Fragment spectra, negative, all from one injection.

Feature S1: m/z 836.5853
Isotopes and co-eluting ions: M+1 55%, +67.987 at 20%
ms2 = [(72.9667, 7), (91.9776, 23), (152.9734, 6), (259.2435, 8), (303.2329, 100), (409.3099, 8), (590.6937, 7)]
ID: Likely formula C46H82NO7P ([M+HCOO]-, ion C47H83NO9P-). Likely class: Glycerophospholipids. A better scan would help confirm this. RT = 13.7 min CE 27.5.
Annotated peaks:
- 303.2329 C20H31O2-
- 259.2435 C19H31-

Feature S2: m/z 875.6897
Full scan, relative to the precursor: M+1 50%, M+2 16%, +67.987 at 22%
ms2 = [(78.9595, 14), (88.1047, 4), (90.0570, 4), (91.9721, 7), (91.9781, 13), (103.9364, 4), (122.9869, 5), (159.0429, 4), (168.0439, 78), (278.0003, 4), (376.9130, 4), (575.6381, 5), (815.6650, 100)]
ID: Probably SM 42:1;O3, C47H95N2O7P, as [M+HCOO]-. RT = 13.7 min CE 27.5.
Annotated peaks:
- 815.6650 C46H92N2O7P- loss of C2H4O2
- 168.0439 C4H11NO4P-
- 122.9869 C2H4O4P-
- 90.0570 C3H8NO2-
- 78.9595 O3P-

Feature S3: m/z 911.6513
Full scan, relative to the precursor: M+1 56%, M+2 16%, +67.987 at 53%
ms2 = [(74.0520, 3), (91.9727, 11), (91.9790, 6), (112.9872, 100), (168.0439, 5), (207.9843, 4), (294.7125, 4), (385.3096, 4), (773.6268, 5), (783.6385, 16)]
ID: Tentative composition C48H93N2NaO10P-. Another ion of the same compound would help confirm this. RT = 13.8 min CE 27.5.

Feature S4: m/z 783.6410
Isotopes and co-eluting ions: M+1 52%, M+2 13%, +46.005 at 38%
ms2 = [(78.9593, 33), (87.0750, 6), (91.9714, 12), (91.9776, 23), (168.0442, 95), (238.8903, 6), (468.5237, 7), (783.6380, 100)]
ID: Tentative composition C45H88N2O6P-. Another ion of the same compound would help confirm this. RT = 13.8 min CE 27.5.
Annotated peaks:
- 783.6380 C45H88N2O6P- (precursor)
- 168.0442 C4H11NO4P-
- 78.9593 O3P-

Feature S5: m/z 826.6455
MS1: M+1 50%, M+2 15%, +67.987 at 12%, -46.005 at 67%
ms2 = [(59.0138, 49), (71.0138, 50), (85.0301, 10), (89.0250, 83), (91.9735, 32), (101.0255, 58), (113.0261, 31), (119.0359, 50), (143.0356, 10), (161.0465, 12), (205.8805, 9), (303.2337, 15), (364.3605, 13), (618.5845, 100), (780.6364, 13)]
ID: Tentative composition C47H88NO10-. Another ion of the same compound would help confirm this. RT = 13.8 min CE 27.5.
Annotated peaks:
- 780.6364 C46H86NO8- loss of CH2O2
- 618.5845 C40H76NO3-
- 364.3605 C24H46NO-
- 303.2337 C20H31O2-
- 161.0465 C6H9O5-
- 143.0356 C6H7O4-
- 119.0359 C4H7O4-
- 113.0261 C5H5O3-
- 101.0255 C4H5O3-
- 89.0250 C3H5O3-
- 85.0301 C4H5O2-
- 71.0138 C3H3O2-
- 59.0138 C2H3O2-

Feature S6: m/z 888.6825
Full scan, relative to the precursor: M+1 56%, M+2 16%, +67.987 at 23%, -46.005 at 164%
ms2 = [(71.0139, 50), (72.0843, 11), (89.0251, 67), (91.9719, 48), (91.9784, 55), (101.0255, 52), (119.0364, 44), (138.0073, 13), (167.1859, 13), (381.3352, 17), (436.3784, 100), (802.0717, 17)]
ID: Tentative composition C49H94NO12-. A better scan would help confirm this. RT = 13.9 min CE 27.5.
Annotated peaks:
- 436.3784 C27H50NO3-
- 381.3352 C24H45O3-
- 119.0364 C4H7O4-
- 101.0255 C4H5O3-
- 89.0251 C3H5O3-
- 71.0139 C3H3O2-

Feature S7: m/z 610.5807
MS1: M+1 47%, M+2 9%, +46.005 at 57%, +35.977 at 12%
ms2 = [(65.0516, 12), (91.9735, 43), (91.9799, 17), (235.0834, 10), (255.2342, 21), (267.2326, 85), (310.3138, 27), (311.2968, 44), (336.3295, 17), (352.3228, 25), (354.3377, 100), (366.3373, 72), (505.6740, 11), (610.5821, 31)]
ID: Tentative composition C38H76NO4-. Another ion of the same compound would help confirm this. RT = 13.9 min CE 27.5.
Annotated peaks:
- 610.5821 C38H76NO4- (precursor)
- 366.3373 C23H44NO2-
- 354.3377 C22H44NO2-
- 352.3228 C22H42NO2-
- 336.3295 C22H42NO-
- 311.2968 C20H39O2-
- 310.3138 C20H40NO-
- 267.2326 C17H31O2-
- 255.2342 C16H31O2-

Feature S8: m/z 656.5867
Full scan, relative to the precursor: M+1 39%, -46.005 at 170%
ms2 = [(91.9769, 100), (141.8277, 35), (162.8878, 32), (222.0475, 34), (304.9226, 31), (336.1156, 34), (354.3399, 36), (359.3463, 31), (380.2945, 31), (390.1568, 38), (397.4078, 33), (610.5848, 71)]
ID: Tentative composition C39H78NO6-. A better scan would help confirm this. Some main peaks are unassigned, so the spectrum may be mixed. RT = 14.0 min CE 27.5.

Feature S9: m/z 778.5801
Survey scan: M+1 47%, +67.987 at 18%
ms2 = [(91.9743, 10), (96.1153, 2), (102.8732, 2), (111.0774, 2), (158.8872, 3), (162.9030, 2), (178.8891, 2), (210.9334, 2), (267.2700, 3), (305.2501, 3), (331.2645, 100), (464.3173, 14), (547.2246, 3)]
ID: Probably PE O-40:5, C45H82NO7P, as [M-H]-. A better scan would help confirm this. RT = 14.1 min CE 27.5.
Annotated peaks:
- 464.3173 C23H47NO6P-
- 331.2645 C22H35O2-

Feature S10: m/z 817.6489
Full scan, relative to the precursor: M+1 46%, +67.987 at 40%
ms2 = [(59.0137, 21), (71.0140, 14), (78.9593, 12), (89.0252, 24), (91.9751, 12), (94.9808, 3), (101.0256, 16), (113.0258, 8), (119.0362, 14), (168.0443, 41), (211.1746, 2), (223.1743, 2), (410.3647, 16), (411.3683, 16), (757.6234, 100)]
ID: Probably SM 39:1;O2, C44H89N2O6P, as [M+HCOO]-. RT = 14.1 min CE 27.5.
Annotated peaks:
- 757.6234 C43H86N2O6P- loss of C2H4O2
- 411.3683 C29H47O-
- 410.3647 C25H48NO3-
- 168.0443 C4H11NO4P-
- 119.0362 C4H7O4-
- 113.0258 C5H5O3-
- 101.0256 C4H5O3-
- 89.0252 C3H5O3-
- 78.9593 O3P-
- 71.0140 C3H3O2-
- 59.0137 C2H3O2-

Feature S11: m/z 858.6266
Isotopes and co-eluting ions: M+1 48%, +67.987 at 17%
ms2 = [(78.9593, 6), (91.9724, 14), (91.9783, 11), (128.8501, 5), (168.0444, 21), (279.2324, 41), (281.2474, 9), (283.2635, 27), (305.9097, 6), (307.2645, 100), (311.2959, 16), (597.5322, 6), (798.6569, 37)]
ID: Tentatively the lipid PC 38:2 (C46H88NO8P, [M+HCOO]-). RT = 14.2 min CE 27.5.
Annotated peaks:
- 597.5322 C40H69O3-
- 311.2959 C20H39O2-
- 307.2645 C20H35O2-
- 283.2635 C18H35O2-
- 281.2474 C18H33O2-
- 279.2324 C18H31O2-
- 168.0444 C4H11NO4P-
- 78.9593 O3P-

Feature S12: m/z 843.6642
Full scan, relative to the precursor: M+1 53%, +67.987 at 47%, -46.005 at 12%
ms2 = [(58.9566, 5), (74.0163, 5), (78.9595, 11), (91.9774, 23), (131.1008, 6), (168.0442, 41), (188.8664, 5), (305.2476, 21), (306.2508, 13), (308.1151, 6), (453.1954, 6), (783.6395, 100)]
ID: Tentative composition C47H92N2O8P-. Likely class: Sphingolipids. RT = 14.2 min CE 27.5.
Annotated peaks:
- 783.6395 C45H88N2O6P- loss of C2H4O2
- 168.0442 C4H11NO4P-
- 78.9595 O3P-

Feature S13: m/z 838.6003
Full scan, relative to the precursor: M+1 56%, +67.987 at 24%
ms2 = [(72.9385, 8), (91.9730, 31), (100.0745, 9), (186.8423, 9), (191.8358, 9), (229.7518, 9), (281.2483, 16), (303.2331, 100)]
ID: Tentative composition C47H85NO9P-. Likely class: Glycerophospholipids. A better scan would help confirm this. RT = 14.2 min CE 27.5.
Annotated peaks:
- 303.2331 C20H31O2-
- 281.2483 C18H33O2-

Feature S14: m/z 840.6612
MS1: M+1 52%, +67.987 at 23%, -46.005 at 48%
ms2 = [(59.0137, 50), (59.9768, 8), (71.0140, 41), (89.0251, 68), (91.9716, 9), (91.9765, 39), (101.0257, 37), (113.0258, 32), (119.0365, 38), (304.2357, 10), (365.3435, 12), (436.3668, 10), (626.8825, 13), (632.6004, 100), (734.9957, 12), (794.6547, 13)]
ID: Tentative composition C48H90NO10-. RT = 14.3 min CE 27.5.
Annotated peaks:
- 794.6547 C47H88NO8- loss of CH2O2
- 632.6004 C41H78NO3-
- 436.3668 C23H50NO6-
- 365.3435 C24H45O2-
- 119.0365 C4H7O4-
- 113.0258 C5H5O3-
- 101.0257 C4H5O3-
- 89.0251 C3H5O3-
- 71.0140 C3H3O2-
- 59.0137 C2H3O2-

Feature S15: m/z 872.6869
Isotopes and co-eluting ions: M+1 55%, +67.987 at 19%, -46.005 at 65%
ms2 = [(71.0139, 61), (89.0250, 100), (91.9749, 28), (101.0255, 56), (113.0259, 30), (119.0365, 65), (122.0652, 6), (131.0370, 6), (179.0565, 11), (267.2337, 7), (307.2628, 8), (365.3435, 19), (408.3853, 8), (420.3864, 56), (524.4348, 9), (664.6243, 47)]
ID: Tentative composition C49H94NO11-. RT = 14.4 min CE 27.5.
Annotated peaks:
- 664.6243 C42H82NO4-
- 524.4348 C31H58NO5-
- 420.3864 C27H50NO2-
- 408.3853 C26H50NO2-
- 365.3435 C24H45O2-
- 307.2628 C20H35O2-
- 267.2337 C17H31O2-
- 179.0565 C6H11O6-
- 119.0365 C4H7O4-
- 113.0259 C5H5O3-
- 101.0255 C4H5O3-
- 89.0250 C3H5O3-
- 71.0139 C3H3O2-

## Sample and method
Source: Mus musculus
Acquired on: Thermo Q Exactive Orbitrap
Run details: material: blood plasma; treatment: dimethyl fumarate; medium: linoleic acid-enriched diet; chromatography: Reversed phase; Thermo Acclaim C30 (150 x 2.1mm,3um)
Project: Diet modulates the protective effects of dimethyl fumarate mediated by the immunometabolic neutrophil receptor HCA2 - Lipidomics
